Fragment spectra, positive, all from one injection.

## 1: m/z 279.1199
279.1205  100 <precursor>
221.1148  33 <C11H18NaO3+>
123.0416  8 <C5H8NaO2+>
90.9769  6
233.1147  5 <C12H18NaO3+>
219.1000  5 <C11H16NaO3+>
189.9537  4
179.9159  4
51.0585  3
Interpretation: Tentative composition C13H20NaO5+. This scan alone may not settle the call. Confidence 0.70. It comes off at 11.8 min.

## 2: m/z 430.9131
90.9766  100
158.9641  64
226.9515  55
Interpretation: Probably not a sample metabolite as such: salt cluster ion, C6H6O12Na7+. Confidence 0.84. It comes off at 11.8 min.

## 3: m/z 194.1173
194.1171  100 <precursor>
135.0441  49 <C8H7O2+>
58.0656  18 <C3H8N+>
152.1178  6
136.0867  5
135.0915  3
176.1068  2 <C11H14NO+>
136.0477  2
152.1059  2
111.0916  2
Interpretation: Composition C11H16NO2+; not identified further. This scan alone may not settle the call. Confidence 0.98. It comes off at 11.8 min.
Structure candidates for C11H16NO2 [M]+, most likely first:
  (4-carboxyphenyl)methyl-trimethylazanium, C[N+](C)(C)Cc1ccc(C(=O)O)cc1: 0.37
  none of these: 0.63

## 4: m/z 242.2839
242.2844  100 <precursor>
71.0858  19 <C5H11+>
57.0704  15 <C4H9+>
130.1590  8 <C8H20N+>
184.8884  3
219.0201  2
165.1281  2
64.9777  2
193.0030  2
202.0026  1
220.0138  1
130.9874  1
183.9477  1
187.9023  1
Interpretation: Composition C16H36N+; not identified further. Class: Organonitrogen compounds. This scan alone may not settle the call. Confidence 0.98. It comes off at 11.8 min.

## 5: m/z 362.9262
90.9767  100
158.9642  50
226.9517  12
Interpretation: Probably not a sample metabolite as such: salt cluster ion, C5H5O10Na6+. Confidence 0.94. It comes off at 11.8 min.

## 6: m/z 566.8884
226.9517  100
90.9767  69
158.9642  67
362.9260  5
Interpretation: Reads as inorganic or metal-containing ion. Confidence 0.80. It comes off at 11.8 min.

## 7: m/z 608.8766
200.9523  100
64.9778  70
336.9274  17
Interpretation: Reads as inorganic or metal-containing ion. Confidence 0.80. It comes off at 11.8 min.

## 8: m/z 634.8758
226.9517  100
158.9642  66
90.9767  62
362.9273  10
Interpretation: Reads as inorganic or metal-containing ion. Confidence 0.80. It comes off at 11.8 min.

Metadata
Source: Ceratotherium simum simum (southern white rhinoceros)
MS platform: Q Exactive
Setting: zoo
Method: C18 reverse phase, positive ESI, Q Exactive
Health: healthy
Latitude and longitude as deposited: 32.88 N, 117.23 W
Sex: female
Extract: methanol-water (1:1)
Material: feces
Data set: SD Zoo - Rhino fecal samples 2019
